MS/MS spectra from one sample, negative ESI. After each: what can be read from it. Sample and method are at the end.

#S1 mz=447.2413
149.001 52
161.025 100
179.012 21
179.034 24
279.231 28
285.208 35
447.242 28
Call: The ion is C25H35O7-. This scan alone may not settle the call. The spectrum may be mixed. Retention 5.6 min. Energy setting: 30.

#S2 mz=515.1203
135.044 24 C8H7O2- from *C=Cc1ccc(O)c(O)c1
173.045 54 C7H9O5-
179.035 84 C9H7O4- caffeate
191.056 100 C7H11O6- quinate
353.087 25 C16H17O9-
447.132 16
Call: Likely 3,4-di-O-caffeoylquinic acid, O=C(C=Cc1ccc(O)c(O)c1)OC1CC(O)(C(=O)O)CC(O)C1OC(=O)C=Cc1ccc(O)c(O)c1 (C25H24O12, [M-H]-). Likely class: Organooxygen compounds. Retention 5.6 min. Energy setting: 30.
Chance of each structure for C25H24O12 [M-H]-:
  3,4-di-O-caffeoylquinic acid, O=C(C=Cc1ccc(O)c(O)c1)OC1CC(O)(C(=O)O)CC(O)C1OC(=O)C=Cc1ccc(O)c(O)c1, p=70%
  Isochlorogenic acid A, O=C(C=Cc1ccc(O)c(O)c1)OC1CC(O)(C(=O)O)CC(OC(=O)C=Cc2ccc(O)c(O)c2)C1O, p=5%
  not listed, p=25%

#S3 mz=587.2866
161.024 100 C9H5O3-
173.046 43 C7H9O5-
351.073 26 C16H15O9-
587.288 49 C32H43O10- precursor
Call: Ion formula probably C32H43O10-. Retention 5.9 min. Energy setting: 30.

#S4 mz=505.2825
145.029 100 C9H5O2-
163.038 50
413.236 43
431.244 33 C25H35O6- (C3H6O2 lost)
505.282 56 C28H41O8- precursor
Call: Ion formula probably C28H41O8-. This scan alone may not settle the call. Retention 5.6 min. Energy setting: 30.

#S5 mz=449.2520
135.044 17
161.024 100 C9H5O3-
162.027 18
179.036 18 C9H7O4-
287.226 13
431.239 10
449.254 21 C25H37O7- precursor
Call: Ion C25H37O7-, likely [M-H]- of C25H38O7; structure open. This scan alone may not settle the call. Retention 5.4 min. Energy setting: 30.

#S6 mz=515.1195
135.044 23 C8H7O2- from *C=Cc1ccc(O)c(O)c1
173.045 44 C7H9O5-
179.035 99 C9H7O4- caffeate
191.056 100 C7H11O6- quinate
353.088 38 C16H17O9-
Call: Likely 3,4-di-O-caffeoylquinic acid, O=C(C=Cc1ccc(O)c(O)c1)OC1CC(O)(C(=O)O)CC(O)C1OC(=O)C=Cc1ccc(O)c(O)c1 (C25H24O12, [M-H]-). Likely class: Organooxygen compounds. Retention 5.4 min. Energy setting: 30.
Chance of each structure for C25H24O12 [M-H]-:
  3,4-di-O-caffeoylquinic acid, O=C(C=Cc1ccc(O)c(O)c1)OC1CC(O)(C(=O)O)CC(O)C1OC(=O)C=Cc1ccc(O)c(O)c1, p=70%
  Isochlorogenic acid A, O=C(C=Cc1ccc(O)c(O)c1)OC1CC(O)(C(=O)O)CC(OC(=O)C=Cc2ccc(O)c(O)c2)C1O, p=5%
  not listed, p=25%

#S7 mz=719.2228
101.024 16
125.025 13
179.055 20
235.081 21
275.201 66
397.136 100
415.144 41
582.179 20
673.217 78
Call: Precursor loses CH2O2 to 673.217. Candidate ion formulas, none certain: C27H43O22- (score 0.50, explains 100%); C34H40ClN2O13- (score 0.13, explains 100%). Under C27H43O22-: main product ions: 673.217 C26H41O20-, 415.144 C15H27O13-, 397.136 C15H25O12-, 275.201 C18H27O2-, 235.081 C9H15O7-, 179.055 C6H11O6-, 125.025 C6H5O3-, 101.024 C4H5O3-. The spectrum may be mixed. Retention 6.0 min. Energy setting: 30.

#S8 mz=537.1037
145.029 17 C9H5O2-
173.045 12 C7H9O5-
179.035 13 C9H7O4- caffeate
335.078 10 C16H15O8-
375.070 100
376.060 8
469.227 17
Call: Likely 3,4-di-O-caffeoylquinic acid, O=C(C=Cc1ccc(O)c(O)c1)OC1CC(O)(C(=O)O)CC(O)C1OC(=O)C=Cc1ccc(O)c(O)c1 (C25H24O12, [M+Na-2H]-). Likely class: Organooxygen compounds. This ion alone may not settle the call. Retention 5.4 min. Energy setting: 30.

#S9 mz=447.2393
161.024 100 C9H5O3-
179.037 6
285.208 20 C16H29O4-
429.230 16 C25H33O6- (H2O lost)
Call: Ion C25H35O7-, likely [M-H]- of C25H36O7; structure open. This scan alone may not settle the call. Retention 5.4 min. Energy setting: 30.

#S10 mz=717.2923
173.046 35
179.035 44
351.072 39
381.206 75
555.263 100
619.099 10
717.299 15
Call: Candidate ion formulas, none certain: C33H50O15P- (score 0.35, explains 92%). Retention 5.9 min. Energy setting: 30.

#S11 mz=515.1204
135.045 31 C8H7O2- from *C=Cc1ccc(O)c(O)c1
161.022 4
173.046 28 C7H9O5-
179.036 58 C9H7O4- caffeate
191.056 100 C7H11O6- quinate
353.089 24 C16H17O9-
Call: Likely 3,4-di-O-caffeoylquinic acid, O=C(C=Cc1ccc(O)c(O)c1)OC1CC(O)(C(=O)O)CC(O)C1OC(=O)C=Cc1ccc(O)c(O)c1 (C25H24O12, [M-H]-). Likely class: Organooxygen compounds. Retention 5.7 min. Energy setting: 30.
Chance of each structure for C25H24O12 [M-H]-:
  3,4-di-O-caffeoylquinic acid, O=C(C=Cc1ccc(O)c(O)c1)OC1CC(O)(C(=O)O)CC(O)C1OC(=O)C=Cc1ccc(O)c(O)c1, p=70%
  Isochlorogenic acid A, O=C(C=Cc1ccc(O)c(O)c1)OC1CC(O)(C(=O)O)CC(OC(=O)C=Cc2ccc(O)c(O)c2)C1O, p=5%
  not listed, p=25%

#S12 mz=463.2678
102.036 21
134.035 41
135.044 38 C8H7O2-
136.047 17
161.024 33 C9H5O3-
175.040 11 C10H7O3-
179.036 36
193.049 20
431.245 58 C25H35O6- (CH4O lost)
463.268 100 C26H39O7- precursor
Call: Ion formula probably C26H39O7-. This scan alone may not settle the call. Retention 6.0 min. Energy setting: 30.

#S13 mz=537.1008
201.016 21 C9H6NaO4-
375.069 100
413.235 23
431.248 20
505.278 16
Call: Likely 3,4-di-O-caffeoylquinic acid, O=C(C=Cc1ccc(O)c(O)c1)OC1CC(O)(C(=O)O)CC(O)C1OC(=O)C=Cc1ccc(O)c(O)c1 (C25H24O12, [M+Na-2H]-). Likely class: Organooxygen compounds. This ion alone may not settle the call. Retention 5.5 min. Energy setting: 30.

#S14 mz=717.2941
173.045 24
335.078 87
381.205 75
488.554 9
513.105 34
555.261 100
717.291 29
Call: Candidate ion formulas, none certain: C40H45O12- (score 0.26, explains 93%). Retention 5.5 min. Energy setting: 30.

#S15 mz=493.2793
134.036 14 C8H6O2-•
135.044 9
161.024 18 C9H5O3-
175.040 18 C10H7O3-
179.035 30 C9H7O4-
425.150 5
429.227 45 C25H33O6- (C2H8O2 lost)
461.255 100 C26H37O7- (CH4O lost)
Call: Ion C27H41O8-, likely [M-H]- of C27H42O8; structure open. Retention 6.0 min. Energy setting: 30.

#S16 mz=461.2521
134.037 59 C8H6O2-•
135.045 57 C8H7O2-
161.023 100 C9H5O3-
175.041 31
179.036 59 C9H7O4-
293.215 76
429.228 79 C25H33O6- (CH4O lost)
461.256 79 C26H37O7- precursor
Call: Ion formula probably C26H37O7-. Retention 6.0 min. Energy setting: 30.

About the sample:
Source: Ipomoea batatas
Acquired on: Shimadzu LCMS-9030
Sample metadata: extract: 80% methanol; strain: Jane; method: reversed-phase C18, negative mode, Shimadzu LCMS-9030 qTOF; material: leaves; sample source: leaves Biological Replication; chromatography: Reversed phase; Shim pack Velox C18 (100 x 2.1 mm, 2.7 um)
Title: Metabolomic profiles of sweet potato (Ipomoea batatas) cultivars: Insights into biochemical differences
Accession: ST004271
